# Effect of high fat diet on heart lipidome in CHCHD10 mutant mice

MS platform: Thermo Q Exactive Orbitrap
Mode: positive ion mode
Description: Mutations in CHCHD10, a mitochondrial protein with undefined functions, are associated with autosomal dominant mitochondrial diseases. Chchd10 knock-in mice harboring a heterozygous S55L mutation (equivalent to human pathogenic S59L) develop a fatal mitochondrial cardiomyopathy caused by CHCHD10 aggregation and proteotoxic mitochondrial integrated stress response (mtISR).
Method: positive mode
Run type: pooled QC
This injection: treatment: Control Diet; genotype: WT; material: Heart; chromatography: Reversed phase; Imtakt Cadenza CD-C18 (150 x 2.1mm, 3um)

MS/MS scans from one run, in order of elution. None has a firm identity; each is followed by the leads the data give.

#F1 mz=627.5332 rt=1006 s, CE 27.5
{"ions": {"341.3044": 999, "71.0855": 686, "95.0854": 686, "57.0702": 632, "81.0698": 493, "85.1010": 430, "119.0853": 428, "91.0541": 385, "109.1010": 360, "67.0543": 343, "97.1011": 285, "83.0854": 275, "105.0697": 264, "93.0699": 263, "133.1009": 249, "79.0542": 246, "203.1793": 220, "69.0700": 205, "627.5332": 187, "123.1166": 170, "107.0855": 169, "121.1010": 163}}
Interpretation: Ion formula probably C41H71O4+. Confidence 0.51.
Peaks: 57.0702 C4H9+; 67.0543 C5H7+; 69.0700 C5H9+; 71.0855 C5H11+; 79.0542 C6H7+; 81.0698 C6H9+; 83.0854 C6H11+; 85.1010 C6H13+; 91.0541 C7H7+; 93.0699 C7H9+; 95.0854 C7H11+; 97.1011 C7H13+; 105.0697 C8H9+; 107.0855 C8H11+; 109.1010 C8H13+; 119.0853 C9H11+; 121.1010 C9H13+; 123.1166 C9H15+; 133.1009 C10H13+; 203.1793 C15H23+; 341.3044 C21H41O3+; 627.5332 precursor

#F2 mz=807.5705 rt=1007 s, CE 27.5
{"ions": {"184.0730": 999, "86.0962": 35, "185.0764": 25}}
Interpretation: Likely the lipid PC 38:6 (C46H80NO8P, [M+H]+). The selected precursor is its M+1 isotope peak. Confidence 0.89.

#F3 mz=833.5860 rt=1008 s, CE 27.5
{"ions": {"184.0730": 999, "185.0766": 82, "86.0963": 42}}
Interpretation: [M+H]+ of PC 40:7, C48H82NO8P. The selected precursor is its M+1 isotope peak. Confidence 0.93.

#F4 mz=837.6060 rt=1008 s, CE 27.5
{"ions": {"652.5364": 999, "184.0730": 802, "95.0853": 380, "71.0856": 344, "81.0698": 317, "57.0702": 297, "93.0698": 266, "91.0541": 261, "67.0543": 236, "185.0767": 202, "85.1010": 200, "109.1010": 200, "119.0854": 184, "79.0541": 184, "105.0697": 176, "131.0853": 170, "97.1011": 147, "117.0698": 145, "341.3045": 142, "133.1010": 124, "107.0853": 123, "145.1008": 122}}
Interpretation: Ion formula probably C47H86N2O8P+. Another ion of the same compound would help confirm this. Confidence 0.75. The spectrum may be mixed.
Peaks: 57.0702 C4H9+; 67.0543 C5H7+; 71.0856 C5H11+; 79.0541 C6H7+; 81.0698 C6H9+; 85.1010 C6H13+; 91.0541 C7H7+; 93.0698 C7H9+; 95.0853 C7H11+; 97.1011 C7H13+; 105.0697 C8H9+; 107.0853 C8H11+; 109.1010 C8H13+; 117.0698 C9H9+; 119.0854 C9H11+; 131.0853 C10H11+; 133.1010 C10H13+; 145.1008 C11H13+; 341.3045 C21H41O3+

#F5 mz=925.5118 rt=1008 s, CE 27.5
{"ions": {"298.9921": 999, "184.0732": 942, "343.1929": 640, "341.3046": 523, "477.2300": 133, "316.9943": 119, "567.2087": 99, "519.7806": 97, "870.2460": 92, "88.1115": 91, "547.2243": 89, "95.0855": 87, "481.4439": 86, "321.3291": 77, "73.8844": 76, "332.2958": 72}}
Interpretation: By mass alone: 95.0855 C7H11+, 88.1115 C5H14N+. No formula scored well. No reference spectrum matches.

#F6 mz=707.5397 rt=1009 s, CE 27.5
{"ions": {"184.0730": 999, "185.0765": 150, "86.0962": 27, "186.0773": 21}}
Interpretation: Likely the lipid PC 30:0 (C38H76NO8P, [M+H]+). The selected precursor is its M+1 isotope peak. Confidence 0.89.

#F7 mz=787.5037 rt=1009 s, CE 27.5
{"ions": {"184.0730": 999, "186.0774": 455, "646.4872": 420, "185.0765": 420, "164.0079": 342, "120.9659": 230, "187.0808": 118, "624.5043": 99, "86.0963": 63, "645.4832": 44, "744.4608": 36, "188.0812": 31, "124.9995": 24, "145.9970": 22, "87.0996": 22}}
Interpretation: Mass differences fit C2H8NO4P to 646.4872. By mass alone: 86.0963 C5H12N+. No formula scored well. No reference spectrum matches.

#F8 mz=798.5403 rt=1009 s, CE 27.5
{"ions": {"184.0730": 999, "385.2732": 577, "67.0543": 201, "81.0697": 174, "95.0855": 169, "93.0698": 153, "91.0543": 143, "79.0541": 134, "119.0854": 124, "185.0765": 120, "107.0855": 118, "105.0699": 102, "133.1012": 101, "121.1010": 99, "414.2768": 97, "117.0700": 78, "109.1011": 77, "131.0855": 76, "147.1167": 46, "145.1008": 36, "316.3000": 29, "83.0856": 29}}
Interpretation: By mass alone: 133.1012 C10H13+, 131.0855 C10H11+, 121.1010 C9H13+, 119.0854 C9H11+, 117.0700 C9H9+, 109.1011 C8H13+, 107.0855 C8H11+, 105.0699 C8H9+, 95.0855 C7H11+, 93.0698 C7H9+, 91.0543 C7H7+, 81.0697 C6H9+, 79.0541 C6H7+, 67.0543 C5H7+. No formula scored well. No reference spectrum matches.

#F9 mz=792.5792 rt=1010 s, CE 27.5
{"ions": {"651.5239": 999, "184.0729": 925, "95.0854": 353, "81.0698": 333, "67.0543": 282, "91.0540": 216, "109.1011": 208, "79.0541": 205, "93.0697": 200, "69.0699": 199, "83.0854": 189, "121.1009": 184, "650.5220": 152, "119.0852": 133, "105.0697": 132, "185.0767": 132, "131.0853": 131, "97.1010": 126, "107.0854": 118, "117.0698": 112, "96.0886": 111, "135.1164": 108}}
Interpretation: By mass alone: 135.1164 C10H15+, 131.0853 C10H11+, 121.1009 C9H13+, 119.0852 C9H11+, 117.0698 C9H9+, 109.1011 C8H13+, 107.0854 C8H11+, 105.0697 C8H9+, 97.1010 C7H13+, 95.0854 C7H11+, 93.0697 C7H9+, 91.0540 C7H7+, 83.0854 C6H11+, 81.0698 C6H9+, 79.0541 C6H7+, 69.0699 C5H9+, 67.0543 C5H7+. Commonly read as 91.0540 (benzyl or tropylium), though other structures fit. No formula scored well. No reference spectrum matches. The spectrum may be mixed.

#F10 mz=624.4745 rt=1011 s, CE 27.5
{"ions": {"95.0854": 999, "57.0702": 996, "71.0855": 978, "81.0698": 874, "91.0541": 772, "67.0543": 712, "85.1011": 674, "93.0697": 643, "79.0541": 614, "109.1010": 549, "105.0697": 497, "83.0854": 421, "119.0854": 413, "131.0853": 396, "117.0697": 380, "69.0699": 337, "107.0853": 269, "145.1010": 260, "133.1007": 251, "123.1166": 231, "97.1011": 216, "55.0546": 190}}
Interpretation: By mass alone: 145.1010 C11H13+, 133.1007 C10H13+, 131.0853 C10H11+, 123.1166 C9H15+, 119.0854 C9H11+, 117.0697 C9H9+, 109.1010 C8H13+, 107.0853 C8H11+, 105.0697 C8H9+, 97.1011 C7H13+, 95.0854 C7H11+, 93.0697 C7H9+, 91.0541 C7H7+, 85.1011 C6H13+, 83.0854 C6H11+, 81.0698 C6H9+, 79.0541 C6H7+, 71.0855 C5H11+, 69.0699 C5H9+, 67.0543 C5H7+, 57.0702 C4H9+, 55.0546 C4H7+. Commonly read as 91.0541 (benzyl or tropylium), though other structures fit. Formula candidates: C43H62NO2+ (100% of fragment height). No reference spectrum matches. The spectrum may be mixed.

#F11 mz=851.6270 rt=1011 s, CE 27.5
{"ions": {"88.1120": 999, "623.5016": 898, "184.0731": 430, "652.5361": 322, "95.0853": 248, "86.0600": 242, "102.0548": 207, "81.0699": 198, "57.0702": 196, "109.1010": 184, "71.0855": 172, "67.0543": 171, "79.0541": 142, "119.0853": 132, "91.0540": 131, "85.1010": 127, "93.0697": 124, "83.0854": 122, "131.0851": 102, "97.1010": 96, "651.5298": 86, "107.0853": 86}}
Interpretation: Tentatively the lipid PC 40:6 (C48H84NO8P, [M+NH4]+). Another ion of the same compound would help confirm this. Confidence 0.52. The spectrum may be mixed.
Peaks: 57.0702 C4H9+; 67.0543 C5H7+; 71.0855 C5H11+; 79.0541 C6H7+; 81.0699 C6H9+; 83.0854 C6H11+; 85.1010 C6H13+; 86.0600 C4H8NO+; 88.1120 C5H14N+; 91.0540 C7H7+; 93.0697 C7H9+; 95.0853 C7H11+; 97.1010 C7H13+; 102.0548 C4H8NO2+; 107.0853 C8H11+; 109.1010 C8H13+; 119.0853 C9H11+; 131.0851 C10H11+

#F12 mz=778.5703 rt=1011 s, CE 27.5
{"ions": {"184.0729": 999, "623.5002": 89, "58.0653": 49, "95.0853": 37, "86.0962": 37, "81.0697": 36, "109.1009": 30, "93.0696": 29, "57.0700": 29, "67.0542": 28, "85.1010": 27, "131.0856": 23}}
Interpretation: Ion formula probably C45H81NO7P+. This scan alone may not settle the call. Confidence 0.79.
Peaks: 58.0653 C3H8N+

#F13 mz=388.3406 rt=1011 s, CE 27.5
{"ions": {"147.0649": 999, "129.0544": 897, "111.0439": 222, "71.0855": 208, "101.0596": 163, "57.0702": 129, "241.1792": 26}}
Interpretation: Tentatively Di(2-ethylhexyl) adipate, CCCCC(CC)COC(=O)CCCCC(=O)OCC(CC)CCCC (C22H42O4, [M+NH4]+). Likely class: Fatty Acyls. Confidence 0.57.
Candidates for C22H42O4 [M+NH4]+, with the chance of each: Di(2-ethylhexyl) adipate, CCCCC(CC)COC(=O)CCCCC(=O)OCC(CC)CCCC (0.57); something else (0.43)
Peaks: 57.0702 C4H9+; 71.0855 C5H11+; 101.0596 C5H9O2+; 111.0439 C6H7O2+; 129.0544 C6H9O3+; 147.0649 C6H11O4+

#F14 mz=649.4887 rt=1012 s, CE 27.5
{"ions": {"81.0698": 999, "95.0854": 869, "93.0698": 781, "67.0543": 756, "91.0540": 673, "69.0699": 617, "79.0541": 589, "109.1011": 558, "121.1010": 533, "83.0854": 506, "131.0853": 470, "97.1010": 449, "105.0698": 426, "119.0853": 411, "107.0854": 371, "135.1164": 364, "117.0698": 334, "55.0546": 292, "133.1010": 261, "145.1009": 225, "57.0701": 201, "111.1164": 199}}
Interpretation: By mass alone: 145.1009 C11H13+, 135.1164 C10H15+, 133.1010 C10H13+, 131.0853 C10H11+, 121.1010 C9H13+, 119.0853 C9H11+, 117.0698 C9H9+, 111.1164 C8H15+, 109.1011 C8H13+, 107.0854 C8H11+, 105.0698 C8H9+, 97.1010 C7H13+, 95.0854 C7H11+, 93.0698 C7H9+, 91.0540 C7H7+, 83.0854 C6H11+, 81.0698 C6H9+, 79.0541 C6H7+, 69.0699 C5H9+, 67.0543 C5H7+, 57.0701 C4H9+, 55.0546 C4H7+. Commonly read as 91.0540 (benzyl or tropylium), though other structures fit. No formula scored well. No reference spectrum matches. The spectrum may be mixed.

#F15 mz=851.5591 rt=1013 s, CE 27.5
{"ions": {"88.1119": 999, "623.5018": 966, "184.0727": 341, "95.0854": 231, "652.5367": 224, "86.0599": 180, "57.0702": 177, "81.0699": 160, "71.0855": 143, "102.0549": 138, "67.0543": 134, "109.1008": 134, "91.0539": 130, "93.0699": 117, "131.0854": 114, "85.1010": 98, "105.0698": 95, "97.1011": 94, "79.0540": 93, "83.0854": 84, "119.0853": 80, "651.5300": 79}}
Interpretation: [M+H]+ of C47H80NO10P; a weak lead is CCC=CCC=CCC=CCC=CCC=CCC=CCCC(=O)OC(COC(=O)CCCCCCCCCCCCCCCCC)COP(=O)(O)OCCNCC(=O)O or something close to it. Likely class: Glycerophospholipids. The selected precursor is its M+1 isotope peak. Confidence 0.53.

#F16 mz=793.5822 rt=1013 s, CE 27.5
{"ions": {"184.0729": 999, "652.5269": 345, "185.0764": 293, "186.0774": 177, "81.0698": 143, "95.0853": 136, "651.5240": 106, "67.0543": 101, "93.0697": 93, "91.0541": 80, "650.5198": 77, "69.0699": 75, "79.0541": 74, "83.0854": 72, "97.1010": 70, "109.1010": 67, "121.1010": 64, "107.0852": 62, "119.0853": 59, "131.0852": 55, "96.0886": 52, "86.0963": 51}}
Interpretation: By mass alone: 131.0852 C10H11+, 121.1010 C9H13+, 119.0853 C9H11+, 109.1010 C8H13+, 107.0852 C8H11+, 97.1010 C7H13+, 95.0853 C7H11+, 93.0697 C7H9+, 91.0541 C7H7+, 86.0963 C5H12N+, 83.0854 C6H11+, 81.0698 C6H9+, 79.0541 C6H7+, 69.0699 C5H9+, 67.0543 C5H7+. No formula scored well. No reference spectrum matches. The spectrum may be mixed.

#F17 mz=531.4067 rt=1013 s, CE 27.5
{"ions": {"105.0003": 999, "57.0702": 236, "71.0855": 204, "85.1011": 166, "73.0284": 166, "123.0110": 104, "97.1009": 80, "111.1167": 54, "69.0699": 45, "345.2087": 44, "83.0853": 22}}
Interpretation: Likely CCCCCCCCCCCCOC(=O)CCSCCC(=O)OCCCCCCC(O)CCCCC or a close isomer (C30H58O5S, [M+H]+). Likely class: Carboxylic acids and derivatives. Confidence 0.87.
Candidates for C30H58O5S [M+H]+, with the chance of each: Didodecyl 3,3'-sulphinylbispropionate, CCCCCCCCCCCCOC(=O)CC[S+]([O-])CCC(=O)OCCCCCCCCCCCC (0.30); CCCCCCCCCCCCOC(=O)CCSCCC(=O)OCCCCCCC(O)CCCCC (0.05); CCCCCCCCCCCCOC(=O)CCSCC(O)C(=O)OCCCCCCCCCCCC (0.04); CC(C)CCCCCCCCCOC(=O)CC[S+]([O-])CCC(=O)OCCCCCCCCCC(C)C (in silico) (0.03); CCCCCCCCCCCCOC(=O)CCSCCC(=O)OCCCCCCCCCCCCO (in silico) (0.03); something else (0.55)
Peaks: 57.0702 C4H9+; 69.0699 C5H9+; 71.0855 C5H11+; 73.0284 C3H5O2+; 85.1011 C6H13+; 97.1009 C7H13+; 105.0003 C3H5O2S+; 111.1167 C8H15+; 123.0110 C3H7O3S+; 345.2087 C18H33O4S+ (loss of C12H26O)

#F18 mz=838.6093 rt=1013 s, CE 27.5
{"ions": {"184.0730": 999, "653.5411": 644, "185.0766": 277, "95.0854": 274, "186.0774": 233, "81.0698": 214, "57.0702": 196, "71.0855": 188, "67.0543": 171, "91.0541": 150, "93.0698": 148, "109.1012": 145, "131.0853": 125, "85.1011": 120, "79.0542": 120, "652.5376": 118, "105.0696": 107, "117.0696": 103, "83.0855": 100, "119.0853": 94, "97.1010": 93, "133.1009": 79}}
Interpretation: By mass alone: 133.1009 C10H13+, 131.0853 C10H11+, 119.0853 C9H11+, 117.0696 C9H9+, 109.1012 C8H13+, 105.0696 C8H9+, 97.1010 C7H13+, 95.0854 C7H11+, 93.0698 C7H9+, 91.0541 C7H7+, 85.1011 C6H13+, 83.0855 C6H11+, 81.0698 C6H9+, 79.0542 C6H7+, 71.0855 C5H11+, 67.0543 C5H7+, 57.0702 C4H9+. No formula scored well. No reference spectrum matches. The spectrum may be mixed.

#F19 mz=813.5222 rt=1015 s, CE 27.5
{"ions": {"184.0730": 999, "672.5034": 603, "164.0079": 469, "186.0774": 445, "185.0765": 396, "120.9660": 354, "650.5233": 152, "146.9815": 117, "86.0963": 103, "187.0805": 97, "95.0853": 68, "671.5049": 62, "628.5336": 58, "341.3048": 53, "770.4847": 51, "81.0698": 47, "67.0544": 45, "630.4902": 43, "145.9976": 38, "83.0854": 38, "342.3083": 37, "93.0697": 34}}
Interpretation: Mass differences fit C2H8NO4P to 672.5034. By mass alone: 95.0853 C7H11+, 86.0963 C5H12N+. No formula scored well. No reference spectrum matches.

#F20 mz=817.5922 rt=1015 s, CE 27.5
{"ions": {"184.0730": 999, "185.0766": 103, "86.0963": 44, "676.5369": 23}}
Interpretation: Ion formula probably C48H83NO7P+. Likely class: Glycerophospholipids. The selected precursor is its M+1 isotope peak. Confidence 0.85.

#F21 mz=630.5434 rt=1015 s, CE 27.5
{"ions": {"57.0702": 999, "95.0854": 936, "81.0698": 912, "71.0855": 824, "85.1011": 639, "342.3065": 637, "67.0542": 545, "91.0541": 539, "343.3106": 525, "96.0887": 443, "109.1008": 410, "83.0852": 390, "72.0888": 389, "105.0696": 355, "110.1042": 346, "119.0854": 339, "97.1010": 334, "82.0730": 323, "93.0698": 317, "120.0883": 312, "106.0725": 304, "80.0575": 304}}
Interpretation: By mass alone: 119.0854 C9H11+, 109.1008 C8H13+, 105.0696 C8H9+, 97.1010 C7H13+, 95.0854 C7H11+, 93.0698 C7H9+, 91.0541 C7H7+, 85.1011 C6H13+, 83.0852 C6H11+, 81.0698 C6H9+, 71.0855 C5H11+, 67.0542 C5H7+, 57.0702 C4H9+. Commonly read as 91.0541 (benzyl or tropylium), though other structures fit. Formula candidates: C40H72NO4+ (68% of fragment height). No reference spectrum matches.

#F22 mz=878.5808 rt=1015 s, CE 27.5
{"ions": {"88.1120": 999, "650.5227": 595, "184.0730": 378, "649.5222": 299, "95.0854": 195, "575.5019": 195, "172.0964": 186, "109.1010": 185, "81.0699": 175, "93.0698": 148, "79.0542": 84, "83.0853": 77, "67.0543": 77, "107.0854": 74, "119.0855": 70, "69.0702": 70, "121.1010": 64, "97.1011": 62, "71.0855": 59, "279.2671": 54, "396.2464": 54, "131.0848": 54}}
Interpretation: By mass alone: 172.0964 C8H14NO3+, 131.0848 C10H11+, 121.1010 C9H13+, 119.0855 C9H11+, 109.1010 C8H13+, 107.0854 C8H11+, 97.1011 C7H13+, 95.0854 C7H11+, 93.0698 C7H9+, 88.1120 C5H14N+, 83.0853 C6H11+, 81.0699 C6H9+, 79.0542 C6H7+, 71.0855 C5H11+, 69.0702 C5H9+, 67.0543 C5H7+. No formula scored well. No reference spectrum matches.
